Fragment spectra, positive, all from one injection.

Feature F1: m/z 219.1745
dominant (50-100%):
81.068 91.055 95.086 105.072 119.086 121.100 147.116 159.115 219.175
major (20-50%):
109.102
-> Composition C15H23O+; not identified further. Retention 9.5 min.

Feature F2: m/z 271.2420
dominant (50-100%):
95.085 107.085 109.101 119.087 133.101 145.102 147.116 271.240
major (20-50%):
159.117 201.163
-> Low-mass fragments fit 159.117 C12H15+, 147.116 C11H15+, 133.101 C10H13+, 109.101 C8H13+, 107.085 C8H11+, 95.085 C7H11+. Retention 9.7 min.

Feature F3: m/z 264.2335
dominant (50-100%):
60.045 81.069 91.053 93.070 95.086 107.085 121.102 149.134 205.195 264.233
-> Tentative composition C17H30NO+. This scan alone may not settle the call. Retention 9.6 min.
Annotated peaks: 264.233 C17H30NO+ precursor; 205.195 C15H25+ (loss of C2H5NO); 121.102 C9H13+; 95.086 C7H11+; 93.070 C7H9+; 91.053 C7H7+; 81.069 C6H9+; 60.045 C2H6NO+

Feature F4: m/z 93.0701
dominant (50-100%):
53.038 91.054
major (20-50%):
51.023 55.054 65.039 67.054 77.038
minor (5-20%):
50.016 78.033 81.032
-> Composition C7H9+; not identified further. Retention 9.8 min.
Annotated peaks: 77.038 C6H5+ (loss of CH4); 67.054 C5H7+ (loss of C2H2); 65.039 C5H5+ (loss of C2H4); 55.054 C4H7+ (loss of C3H2); 53.038 C4H5+ (loss of C3H4); 51.023 C4H3+ (loss of C3H6); 50.016 C4H2+•

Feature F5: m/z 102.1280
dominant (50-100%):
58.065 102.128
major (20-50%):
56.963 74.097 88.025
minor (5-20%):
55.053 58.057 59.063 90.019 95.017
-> [M+H]+ of C6H15N; best candidate, uncertain: Triethylamine, CCN(CC)CC. Retention 9.6 min.

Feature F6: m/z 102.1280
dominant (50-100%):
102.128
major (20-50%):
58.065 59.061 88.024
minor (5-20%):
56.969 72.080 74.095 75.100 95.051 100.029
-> Composition C6H16N+; not identified further. This scan alone may not settle the call. Retention 9.8 min.

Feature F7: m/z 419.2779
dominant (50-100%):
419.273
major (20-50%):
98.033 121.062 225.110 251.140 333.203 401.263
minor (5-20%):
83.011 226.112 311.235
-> No annotation. Retention 9.5 min.

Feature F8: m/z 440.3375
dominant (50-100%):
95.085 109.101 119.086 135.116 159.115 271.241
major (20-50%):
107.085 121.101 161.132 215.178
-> Low-mass fragments fit 161.132 C12H17+, 135.116 C10H15+, 121.101 C9H13+, 119.086 C9H11+, 109.101 C8H13+, 107.085 C8H11+, 95.085 C7H11+. Retention 9.7 min.

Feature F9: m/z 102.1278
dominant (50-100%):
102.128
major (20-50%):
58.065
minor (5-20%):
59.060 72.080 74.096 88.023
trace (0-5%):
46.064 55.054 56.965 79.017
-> Likely Triethylamine, CCN(CC)CC (C6H15N, [M+H]+). Class: Organonitrogen compounds. Retention 9.5 min.
Annotated peaks: 102.128 C6H16N+ precursor; 74.096 C4H12N+ (loss of C2H4); 72.080 C4H10N+ (loss of C2H6); 58.065 C3H8N+ (loss of C3H8); 55.054 C4H7+ (loss of C2H9N); 46.064 C2H8N+ (loss of C4H8)
Chance of each structure for C6H15N [M+H]+: 81% Triethylamine, CCN(CC)CC; 19% none of these

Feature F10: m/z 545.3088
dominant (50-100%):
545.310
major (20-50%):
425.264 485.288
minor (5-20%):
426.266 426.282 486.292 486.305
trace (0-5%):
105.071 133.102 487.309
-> Tentative composition C31H45O8+. This scan alone may not settle the call. Retention 9.9 min.

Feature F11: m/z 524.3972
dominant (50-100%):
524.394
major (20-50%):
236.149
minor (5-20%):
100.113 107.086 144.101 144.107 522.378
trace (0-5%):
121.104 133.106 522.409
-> Tentative composition C30H54NO6+. This scan alone may not settle the call. Retention 9.2 min.

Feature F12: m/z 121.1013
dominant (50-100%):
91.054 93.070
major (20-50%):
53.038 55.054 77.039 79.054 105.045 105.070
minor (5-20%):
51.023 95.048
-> Tentative composition C9H13+. Retention 9.7 min.
Annotated peaks: 105.070 C8H9+ (loss of CH4); 93.070 C7H9+ (loss of C2H4); 91.054 C7H7+ (loss of C2H6); 79.054 C6H7+ (loss of C3H6); 77.039 C6H5+ (loss of C3H8); 55.054 C4H7+ (loss of C5H6); 53.038 C4H5+ (loss of C5H8); 51.023 C4H3+ (loss of C5H10)

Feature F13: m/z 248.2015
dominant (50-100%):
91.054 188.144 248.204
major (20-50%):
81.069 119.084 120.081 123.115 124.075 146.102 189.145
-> Low-mass fragments fit 120.081 C8H10N+, 91.054 C7H7+, 81.069 C6H9+. Retention 9.4 min.

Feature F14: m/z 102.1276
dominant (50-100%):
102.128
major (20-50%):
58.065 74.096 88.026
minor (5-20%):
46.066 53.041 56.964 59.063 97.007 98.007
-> [M+H]+ of C6H15N; best candidate, uncertain: Triethylamine, CCN(CC)CC. Retention 9.2 min.

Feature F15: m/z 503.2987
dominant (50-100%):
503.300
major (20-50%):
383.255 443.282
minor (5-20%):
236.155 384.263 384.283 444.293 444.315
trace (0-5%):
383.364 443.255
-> Composition C27H44NaO7+; not identified further. This scan alone may not settle the call. Retention 9.5 min.
Annotated peaks: 503.300 C27H44NaO7+ precursor; 443.282 C27H39O5+ (loss of H5NaO2); 384.263 C23H37NaO3+•; 383.255 C23H36NaO3+

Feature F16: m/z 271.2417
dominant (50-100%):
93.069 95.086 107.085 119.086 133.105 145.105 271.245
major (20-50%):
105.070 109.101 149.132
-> Low-mass fragments fit 149.132 C11H17+, 119.086 C9H11+, 109.101 C8H13+, 107.085 C8H11+, 105.070 C8H9+, 95.086 C7H11+. Retention 9.3 min.

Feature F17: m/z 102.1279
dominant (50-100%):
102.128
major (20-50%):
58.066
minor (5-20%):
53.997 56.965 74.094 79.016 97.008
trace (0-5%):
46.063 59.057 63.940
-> Composition C6H16N+; not identified further. This scan alone may not settle the call. Retention 9.6 min.

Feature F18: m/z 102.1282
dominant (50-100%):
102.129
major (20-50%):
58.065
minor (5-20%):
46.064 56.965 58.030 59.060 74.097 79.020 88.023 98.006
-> [M+H]+ of C6H15N; best candidate, uncertain: Triethylamine, CCN(CC)CC. Retention 9.4 min.

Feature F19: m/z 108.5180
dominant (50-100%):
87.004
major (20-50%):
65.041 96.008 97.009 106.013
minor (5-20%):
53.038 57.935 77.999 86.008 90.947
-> No confident match or formula. Retention 9.4 min.

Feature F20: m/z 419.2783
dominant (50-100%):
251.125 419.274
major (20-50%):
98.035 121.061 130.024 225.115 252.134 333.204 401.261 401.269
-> Losses from the precursor: H2O to 401.269. Low-mass fragments fit 98.035 C3H4N3O+. Retention 9.5 min.

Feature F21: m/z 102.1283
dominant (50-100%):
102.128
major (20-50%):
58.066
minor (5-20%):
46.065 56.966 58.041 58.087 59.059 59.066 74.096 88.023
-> [M+H]+ of C6H15N; best candidate, uncertain: Triethylamine, CCN(CC)CC. Class: Organonitrogen compounds. Retention 9.8 min.
Annotated peaks: 102.128 C6H16N+ precursor; 74.096 C4H12N+ (loss of C2H4); 58.066 C3H8N+ (loss of C3H8); 46.065 C2H8N+ (loss of C4H8)
Chance of each structure for C6H15N [M+H]+: 64% Triethylamine, CCN(CC)CC; 36% none of these

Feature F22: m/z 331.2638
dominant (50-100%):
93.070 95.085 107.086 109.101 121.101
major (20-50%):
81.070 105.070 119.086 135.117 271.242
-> Composition C22H35O2+; not identified further. This scan alone may not settle the call. Retention 9.9 min.
Annotated peaks: 271.242 C20H31+ (loss of C2H4O2); 135.117 C10H15+; 121.101 C9H13+; 119.086 C9H11+; 109.101 C8H13+; 107.086 C8H11+; 105.070 C8H9+; 95.085 C7H11+; 93.070 C7H9+; 81.070 C6H9+

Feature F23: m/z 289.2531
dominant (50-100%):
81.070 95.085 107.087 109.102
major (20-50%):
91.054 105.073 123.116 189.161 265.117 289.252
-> Composition C20H33O+; not identified further. Retention 9.2 min.

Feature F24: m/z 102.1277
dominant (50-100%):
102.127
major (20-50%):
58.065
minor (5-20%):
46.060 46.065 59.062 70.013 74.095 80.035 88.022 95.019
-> Likely formula C6H15N ([M+H]+, ion C6H16N+). Retention 9.2 min.

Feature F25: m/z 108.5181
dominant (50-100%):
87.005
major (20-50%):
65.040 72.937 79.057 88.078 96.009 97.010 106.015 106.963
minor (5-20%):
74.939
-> No confident match or formula. Retention 9.6 min.

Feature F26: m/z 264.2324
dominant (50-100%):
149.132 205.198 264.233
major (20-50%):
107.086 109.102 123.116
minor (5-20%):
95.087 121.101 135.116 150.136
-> Likely formula C17H29NO ([M+H]+, ion C17H30NO+). Class: Prenol lipids. Retention 9.4 min.
Annotated peaks: 264.233 C17H30NO+ precursor; 149.132 C11H17+; 135.116 C10H15+; 123.116 C9H15+; 121.101 C9H13+; 109.102 C8H13+; 107.086 C8H11+
Chance of each structure for C17H29NO [M+H]+: 6% CC(=O)NC12CCCC(C)(CCC3C1CC3(C)C)C2; 4% CC(=O)NC1CC(C)(C)C2CCC3(C)CCCC12C3; 90% none of these

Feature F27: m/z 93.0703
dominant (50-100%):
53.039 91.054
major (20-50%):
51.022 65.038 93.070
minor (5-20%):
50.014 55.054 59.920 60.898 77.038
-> Composition C7H9+; not identified further. Retention 9.8 min.
Annotated peaks: 93.070 C7H9+ precursor; 77.038 C6H5+ (loss of CH4); 65.038 C5H5+ (loss of C2H4); 55.054 C4H7+ (loss of C3H2); 53.039 C4H5+ (loss of C3H4); 51.022 C4H3+ (loss of C3H6)

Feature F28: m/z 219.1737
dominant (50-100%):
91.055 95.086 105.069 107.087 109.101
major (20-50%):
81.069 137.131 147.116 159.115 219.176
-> Composition C15H23O+; not identified further. Retention 9.5 min.

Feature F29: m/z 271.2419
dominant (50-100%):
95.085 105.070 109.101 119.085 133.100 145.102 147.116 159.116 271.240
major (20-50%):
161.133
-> Ranked ion formulas (unconfirmed): C20H31+, score 0.79. Assuming C20H31+: peaks explained: 161.133 C12H17+, 159.116 C12H15+, 147.116 C11H15+, 145.102 C11H13+, 133.100 C10H13+, 119.085 C9H11+, 109.101 C8H13+, 105.070 C8H9+, 95.085 C7H11+. Retention 9.7 min.

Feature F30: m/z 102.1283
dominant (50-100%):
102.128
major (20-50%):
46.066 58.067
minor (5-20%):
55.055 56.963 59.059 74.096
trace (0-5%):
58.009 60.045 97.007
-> Losses from the precursor: C2H4 to 74.096, C4H8 to 46.066. Low-mass fragments fit 74.096 C4H12N+. Retention 9.6 min.

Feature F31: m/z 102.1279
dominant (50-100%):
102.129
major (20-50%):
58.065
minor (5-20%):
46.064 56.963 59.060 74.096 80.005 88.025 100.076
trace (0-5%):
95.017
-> [M+H]+ of C6H15N; best candidate, uncertain: Triethylamine, CCN(CC)CC. Retention 9.4 min.

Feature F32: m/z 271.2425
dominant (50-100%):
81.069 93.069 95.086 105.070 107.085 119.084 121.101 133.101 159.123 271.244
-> Low-mass fragments fit 133.101 C10H13+, 121.101 C9H13+, 107.085 C8H11+, 105.070 C8H9+, 95.086 C7H11+, 93.069 C7H9+, 81.069 C6H9+. Retention 9.3 min.

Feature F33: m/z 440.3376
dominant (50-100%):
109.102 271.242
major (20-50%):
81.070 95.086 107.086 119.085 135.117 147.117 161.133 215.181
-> Low-mass fragments fit 161.133 C12H17+, 147.117 C11H15+, 135.117 C10H15+, 119.085 C9H11+, 109.102 C8H13+, 107.086 C8H11+, 95.086 C7H11+, 81.070 C6H9+. Retention 9.7 min.

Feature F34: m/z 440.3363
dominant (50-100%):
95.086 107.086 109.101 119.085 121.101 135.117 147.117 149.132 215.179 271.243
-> Ranked ion formulas (unconfirmed): C25H46NO5+, score 0.87. Assuming C25H46NO5+: fragments: 215.179 C16H23+, 149.132 C11H17+, 147.117 C11H15+, 135.117 C10H15+, 121.101 C9H13+, 119.085 C9H11+, 109.101 C8H13+, 107.086 C8H11+, 95.086 C7H11+. Retention 9.9 min.

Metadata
Organism or sample type: Dictyotales
Mass spectrometer: UHPLC-ESI-MS qTof
Preparation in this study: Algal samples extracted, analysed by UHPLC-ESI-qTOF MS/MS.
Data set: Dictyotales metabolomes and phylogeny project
